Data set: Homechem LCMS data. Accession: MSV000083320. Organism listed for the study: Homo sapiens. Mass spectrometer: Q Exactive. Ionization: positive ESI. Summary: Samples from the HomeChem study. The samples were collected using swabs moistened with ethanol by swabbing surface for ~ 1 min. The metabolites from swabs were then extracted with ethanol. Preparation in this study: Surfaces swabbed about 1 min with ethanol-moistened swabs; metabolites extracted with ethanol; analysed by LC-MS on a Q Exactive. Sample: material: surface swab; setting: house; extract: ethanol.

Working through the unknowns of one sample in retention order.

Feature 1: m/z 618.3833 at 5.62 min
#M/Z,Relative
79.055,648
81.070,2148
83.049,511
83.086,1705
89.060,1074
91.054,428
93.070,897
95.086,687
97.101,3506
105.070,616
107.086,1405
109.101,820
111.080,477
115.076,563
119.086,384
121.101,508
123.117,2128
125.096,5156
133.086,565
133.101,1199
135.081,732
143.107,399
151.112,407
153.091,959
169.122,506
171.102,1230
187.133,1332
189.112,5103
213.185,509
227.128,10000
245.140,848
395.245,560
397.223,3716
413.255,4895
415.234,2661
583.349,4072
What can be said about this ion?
Tentative composition C31H56NO11+.
Peak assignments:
- 583.349: C31H51O10+ (H2O + NH3 lost)
- 415.234: C21H35O8+
- 413.255: C22H37O7+
- 397.223: C21H33O7+
- 395.245: C22H35O6+
- 227.128: C12H19O4+
- 213.185: C13H25O2+
- 189.112: C9H17O4+
- 187.133: C10H19O3+
- 171.102: C9H15O3+
- 169.122: C10H17O2+
- 153.091: C9H13O2+
- 151.112: C10H15O+
- 135.081: C9H11O+
- 133.101: C10H13+
- 133.086: C6H13O3+
- 125.096: C8H13O+
- 123.117: C9H15+
- 121.101: C9H13+
- 115.076: C6H11O2+
- 111.080: C7H11O+
- 109.101: C8H13+
- 107.086: C8H11+
- 105.070: C8H9+
- 97.101: C7H13+
- 95.086: C7H11+
- 93.070: C7H9+
- 91.054: C7H7+
- 89.060: C4H9O2+
- 83.086: C6H11+
- 83.049: C5H7O+
- 81.070: C6H9+
- 79.055: C6H7+

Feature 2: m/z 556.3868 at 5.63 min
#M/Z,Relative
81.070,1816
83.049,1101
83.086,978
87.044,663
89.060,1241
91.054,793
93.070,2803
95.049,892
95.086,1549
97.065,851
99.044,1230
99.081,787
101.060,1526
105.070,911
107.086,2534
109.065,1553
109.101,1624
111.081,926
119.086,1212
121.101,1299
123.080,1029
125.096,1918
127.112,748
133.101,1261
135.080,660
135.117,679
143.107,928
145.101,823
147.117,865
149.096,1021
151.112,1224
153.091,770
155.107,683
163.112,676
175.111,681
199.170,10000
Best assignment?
Tentative composition C30H54NO8+. Another ion of the same compound would help confirm this. Confidence 0.66.
Peak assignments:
- 199.170: C12H23O2+
- 175.111: C12H15O+
- 163.112: C11H15O+
- 155.107: C9H15O2+
- 153.091: C9H13O2+
- 151.112: C10H15O+
- 149.096: C10H13O+
- 147.117: C11H15+
- 145.101: C11H13+
- 143.107: C8H15O2+
- 135.117: C10H15+
- 135.080: C9H11O+
- 133.101: C10H13+
- 127.112: C8H15O+
- 125.096: C8H13O+
- 123.080: C8H11O+
- 121.101: C9H13+
- 119.086: C9H11+
- 111.081: C7H11O+
- 109.101: C8H13+
- 109.065: C7H9O+
- 107.086: C8H11+
- 105.070: C8H9+
- 101.060: C5H9O2+
- 99.081: C6H11O+
- 99.044: C5H7O2+
- 97.065: C6H9O+
- 95.086: C7H11+
- 95.049: C6H7O+
- 93.070: C7H9+
- 91.054: C7H7+
- 87.044: C4H7O2+
- 83.086: C6H11+
- 83.049: C5H7O+
- 81.070: C6H9+

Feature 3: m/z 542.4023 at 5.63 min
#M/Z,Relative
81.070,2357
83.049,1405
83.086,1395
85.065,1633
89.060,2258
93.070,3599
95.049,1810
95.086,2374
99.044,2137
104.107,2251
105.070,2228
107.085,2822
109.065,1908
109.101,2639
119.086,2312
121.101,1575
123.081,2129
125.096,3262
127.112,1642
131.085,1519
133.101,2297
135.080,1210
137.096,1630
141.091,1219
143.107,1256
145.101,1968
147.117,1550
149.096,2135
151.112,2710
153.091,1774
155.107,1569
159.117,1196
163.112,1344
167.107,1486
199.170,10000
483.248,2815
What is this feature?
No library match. No formula scored well. Low-mass fragments fit 159.117 C12H15+, 155.107 C9H15O2+, 149.096 C10H13O+, 147.117 C11H15+, 145.101 C11H13+, 143.107 C8H15O2+, 137.096 C9H13O+, 133.101 C10H13+, 131.085 C10H11+, 127.112 C8H15O+, 125.096 C8H13O+, 123.081 C8H11O+, 121.101 C9H13+, 119.086 C9H11+, 109.101 C8H13+, 109.065 C7H9O+, 107.085 C8H11+, 105.070 C8H9+, 104.107 C5H14NO+, 99.044 C5H7O2+, 95.086 C7H11+, 93.070 C7H9+, 89.060 C4H9O2+, 85.065 C5H9O+, 83.086 C6H11+, 83.049 C5H7O+, 81.070 C6H9+. Possible markers: 104.107 (choline), 89.060 (polyethylene glycol unit).

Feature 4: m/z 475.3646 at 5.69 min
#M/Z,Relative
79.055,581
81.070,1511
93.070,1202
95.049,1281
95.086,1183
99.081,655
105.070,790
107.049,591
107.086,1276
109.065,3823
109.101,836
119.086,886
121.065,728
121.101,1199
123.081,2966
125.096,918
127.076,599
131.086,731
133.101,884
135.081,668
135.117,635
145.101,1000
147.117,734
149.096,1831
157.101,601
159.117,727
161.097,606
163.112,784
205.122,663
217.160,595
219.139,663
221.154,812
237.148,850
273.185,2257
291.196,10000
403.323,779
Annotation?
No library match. Candidate ion formulas, none certain: C27H47N4O3+ 0.28. Low-mass fragments fit 163.112 C11H15O+, 159.117 C12H15+, 157.101 C12H13+, 149.096 C10H13O+, 147.117 C11H15+, 145.101 C11H13+, 135.117 C10H15+, 135.081 C9H11O+, 133.101 C10H13+, 131.086 C10H11+, 127.076 C7H11O2+, 125.096 C8H13O+, 123.081 C8H11O+, 121.101 C9H13+, 121.065 C8H9O+, 119.086 C9H11+, 109.101 C8H13+, 109.065 C7H9O+, 107.086 C8H11+, 107.049 C7H7O+, 105.070 C8H9+, 99.081 C6H11O+, 95.086 C7H11+, 95.049 C6H7O+, 93.070 C7H9+, 81.070 C6H9+, 79.055 C6H7+.

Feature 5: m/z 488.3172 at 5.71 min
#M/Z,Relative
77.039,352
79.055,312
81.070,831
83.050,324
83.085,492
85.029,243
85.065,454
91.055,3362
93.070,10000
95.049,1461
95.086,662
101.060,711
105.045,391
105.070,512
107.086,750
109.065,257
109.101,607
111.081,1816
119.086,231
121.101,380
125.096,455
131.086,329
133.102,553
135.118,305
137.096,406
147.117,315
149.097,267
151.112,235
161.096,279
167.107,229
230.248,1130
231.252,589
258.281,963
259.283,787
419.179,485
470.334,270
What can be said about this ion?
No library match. Candidate ion formulas, none certain: C32H42NO3+ 0.61. Top candidate: [M+H]+ of C32H41NO3. Assuming C32H42NO3+: fragments: 230.248 C14H32NO+, 137.096 C9H13O+, 133.102 C10H13+, 125.096 C8H13O+, 111.081 C7H11O+, 109.101 C8H13+, 107.086 C8H11+, 105.070 C8H9+, 101.060 C5H9O2+, 95.086 C7H11+, 95.049 C6H7O+, 93.070 C7H9+, 91.055 C7H7+, 85.065 C5H9O+, 83.085 C6H11+, 81.070 C6H9+.

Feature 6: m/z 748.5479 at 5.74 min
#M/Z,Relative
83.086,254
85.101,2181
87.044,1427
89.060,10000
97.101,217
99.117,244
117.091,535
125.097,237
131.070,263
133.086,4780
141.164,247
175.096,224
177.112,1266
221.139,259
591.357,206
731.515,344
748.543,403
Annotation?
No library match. Candidate ion formulas, none certain: C40H79NO9P+ 0.50. Low-mass fragments fit 133.086 C6H13O3+, 117.091 C6H13O2+, 89.060 C4H9O2+, 87.044 C4H7O2+, 85.101 C6H13+. Possible markers: 133.086 (polyethylene glycol unit), 89.060 (polyethylene glycol unit).

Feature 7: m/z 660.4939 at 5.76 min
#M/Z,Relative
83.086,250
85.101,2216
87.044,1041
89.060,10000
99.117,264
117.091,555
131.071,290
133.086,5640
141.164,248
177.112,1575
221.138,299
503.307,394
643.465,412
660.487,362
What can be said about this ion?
Tentatively CCCCCCCCCCOCCOCCOCCOCCOCCOCCOCCOCCOCCOCCOCCO or a related isomer (C32H66O12, [M+NH4]+). Confidence 0.60.
Candidates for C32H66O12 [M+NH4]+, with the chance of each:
- CCCCCCCCCCOCCOCCOCCOCCOCCOCCOCCOCCOCCOCCOCCO: 60%
- something else: 40%
Peak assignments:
- 660.487: precursor
- 643.465: C32H67O12+ (NH3 lost)
- 177.112: C8H17O4+
- 133.086: C6H13O3+
- 117.091: C6H13O2+
- 89.060: C4H9O2+
- 87.044: C4H7O2+
- 85.101: C6H13+

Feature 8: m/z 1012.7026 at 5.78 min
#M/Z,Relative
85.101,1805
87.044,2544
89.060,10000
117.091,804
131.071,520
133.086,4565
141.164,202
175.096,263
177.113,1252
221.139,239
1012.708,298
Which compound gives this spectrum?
C48H102NO20+; most likely C48H98O20 as [M+NH4]+. No structure assigned. Confidence 0.79.
Candidates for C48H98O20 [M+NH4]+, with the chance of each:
- CCCCCCCCCCOCCOCCOCCOCCOCCOCCOCCOCCOCCOCCOCCOCCOCCOCCOCCOCCOCCOCCOCCO: 46%
- something else: 54%
Peak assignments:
- 1012.708: precursor
- 177.113: C8H17O4+
- 133.086: C6H13O3+
- 131.071: C6H11O3+
- 117.091: C6H13O2+
- 89.060: C4H9O2+
- 87.044: C4H7O2+
- 85.101: C6H13+

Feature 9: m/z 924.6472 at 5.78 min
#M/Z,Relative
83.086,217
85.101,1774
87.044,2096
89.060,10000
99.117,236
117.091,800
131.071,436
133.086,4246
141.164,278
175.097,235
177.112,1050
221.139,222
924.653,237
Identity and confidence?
Tentatively CCCCCCCCCCOCCOCCOCCOCCOCCOCCOCCOCCOCCOCCOCCOCCOCCOCCOCCOCCOCCO or a related isomer (C44H90O18, [M+NH4]+). Confidence 0.52.
Candidates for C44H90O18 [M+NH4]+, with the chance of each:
- CCCCCCCCCCOCCOCCOCCOCCOCCOCCOCCOCCOCCOCCOCCOCCOCCOCCOCCOCCOCCO: 41%
- something else: 59%
Peak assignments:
- 924.653: precursor
- 177.112: C8H17O4+
- 133.086: C6H13O3+
- 131.071: C6H11O3+
- 117.091: C6H13O2+
- 89.060: C4H9O2+
- 87.044: C4H7O2+
- 85.101: C6H13+

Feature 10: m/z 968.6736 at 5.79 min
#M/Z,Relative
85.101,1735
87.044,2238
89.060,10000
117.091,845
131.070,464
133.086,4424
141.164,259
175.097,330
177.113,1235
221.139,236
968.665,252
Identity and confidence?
C46H98NO19+; most likely C46H94O19 as [M+NH4]+. No structure assigned. Confidence 0.84.
Candidates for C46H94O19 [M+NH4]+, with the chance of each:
- CCCCCCCCCCOCCOCCOCCOCCOCCOCCOCCOCCOCCOCCOCCOCCOCCOCCOCCOCCOCCOCCO: 30%
- something else: 70%
Peak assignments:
- 968.665: precursor
- 177.113: C8H17O4+
- 133.086: C6H13O3+
- 131.070: C6H11O3+
- 117.091: C6H13O2+
- 89.060: C4H9O2+
- 87.044: C4H7O2+
- 85.101: C6H13+

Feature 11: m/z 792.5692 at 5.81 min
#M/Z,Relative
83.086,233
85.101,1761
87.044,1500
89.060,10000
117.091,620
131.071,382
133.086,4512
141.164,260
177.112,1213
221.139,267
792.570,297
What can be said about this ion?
Tentatively CCCCCCCCCCOCCOCCOCCOCCOCCOCCOCCOCCOCCOCCOCCOCCOCCOCCO or a related isomer (C38H78O15, [M+NH4]+). Confidence 0.70.
Candidates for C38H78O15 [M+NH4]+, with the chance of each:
- CCCCCCCCCCOCCOCCOCCOCCOCCOCCOCCOCCOCCOCCOCCOCCOCCOCCO: 70%
- something else: 30%
Peak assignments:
- 792.570: precursor
- 177.112: C8H17O4+
- 133.086: C6H13O3+
- 117.091: C6H13O2+
- 89.060: C4H9O2+
- 87.044: C4H7O2+
- 85.101: C6H13+

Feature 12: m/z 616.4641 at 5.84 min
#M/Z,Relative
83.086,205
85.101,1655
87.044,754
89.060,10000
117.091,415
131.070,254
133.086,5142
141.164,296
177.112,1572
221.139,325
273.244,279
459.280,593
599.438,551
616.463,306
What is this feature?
Tentatively CCCCCCCCCCOCCOCCOCCOCCOCCOCCOCCOCCOCCOCCO or a related isomer (C30H62O11, [M+NH4]+). Confidence 0.61.
Candidates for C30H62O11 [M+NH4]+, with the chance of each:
- CCCCCCCCCCOCCOCCOCCOCCOCCOCCOCCOCCOCCOCCO: 61%
- something else: 39%
Peak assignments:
- 616.463: precursor
- 599.438: C30H63O11+ (NH3 lost)
- 459.280: C20H43O11+
- 177.112: C8H17O4+
- 133.086: C6H13O3+
- 117.091: C6H13O2+
- 89.060: C4H9O2+
- 87.044: C4H7O2+
- 85.101: C6H13+

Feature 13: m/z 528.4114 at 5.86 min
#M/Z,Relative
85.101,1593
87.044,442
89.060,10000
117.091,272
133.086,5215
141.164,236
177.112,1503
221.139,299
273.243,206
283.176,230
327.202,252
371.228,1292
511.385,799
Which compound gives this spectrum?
Tentatively CCCCCCCCCCOCCOCCOCCOCCOCCOCCOCCOCCO or a related isomer (C26H54O9, [M+NH4]+). Confidence 0.70.
Candidates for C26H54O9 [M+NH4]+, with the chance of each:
- CCCCCCCCCCOCCOCCOCCOCCOCCOCCOCCOCCO: 70%
- something else: 30%
Peak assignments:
- 511.385: C26H55O9+ (NH3 lost)
- 371.228: C16H35O9+
- 177.112: C8H17O4+
- 133.086: C6H13O3+
- 89.060: C4H9O2+
- 87.044: C4H7O2+
- 85.101: C6H13+

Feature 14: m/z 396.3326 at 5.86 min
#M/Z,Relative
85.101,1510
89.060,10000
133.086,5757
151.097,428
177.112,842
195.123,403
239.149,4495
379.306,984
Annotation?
Tentatively 2-[2-[2-[2-(2-decoxyethoxy)ethoxy]ethoxy]ethoxy]ethanol, CCCCCCCCCCOCCOCCOCCOCCOCCO or a related isomer (C20H42O6, [M+NH4]+). Likely class: Organooxygen compounds. Confidence 0.50.
Candidates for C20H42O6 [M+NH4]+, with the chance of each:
- 2-[2-[2-[2-(2-decoxyethoxy)ethoxy]ethoxy]ethoxy]ethanol, CCCCCCCCCCOCCOCCOCCOCCOCCO: 50%
- CCCCC(C)CCCCOCCOCCOCCOCCOCCO: 6%
- CCCCCCC(C)CCOCCOCCOCCOCCOCCO: 5%
- CC(C)CCCCCCCOCCOCCOCCOCCOCCO: 4%
- CCCCCC(C)CCCOCCOCCOCCOCCOCCO: 4%
- something else: 31%
Peak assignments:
- 379.306: C20H43O6+ (NH3 lost)
- 239.149: C10H23O6+
- 195.123: C8H19O5+
- 177.112: C8H17O4+
- 151.097: C6H15O4+
- 133.086: C6H13O3+
- 89.060: C4H9O2+
- 85.101: C6H13+

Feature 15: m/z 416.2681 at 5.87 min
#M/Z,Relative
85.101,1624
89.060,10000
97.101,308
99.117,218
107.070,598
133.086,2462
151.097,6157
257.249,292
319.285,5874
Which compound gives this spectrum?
Likely 2-[2-(2-dodecoxyethoxy)ethoxy]ethyl hydrogen sulfate, CCCCCCCCCCCCOCCOCCOCCOS(=O)(=O)O or a close isomer (C18H38O7S, [M+NH4]+). Confidence 0.70.
Candidates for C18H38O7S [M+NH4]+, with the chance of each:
- 2-[2-(2-dodecoxyethoxy)ethoxy]ethyl hydrogen sulfate, CCCCCCCCCCCCOCCOCCOCCOS(=O)(=O)O: 70%
- something else: 30%
Peak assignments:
- 319.285: C18H39O4+ (H3NO3S lost)
- 151.097: C6H15O4+
- 133.086: C6H13O3+
- 107.070: C4H11O3+
- 89.060: C4H9O2+
- 85.101: C6H13+
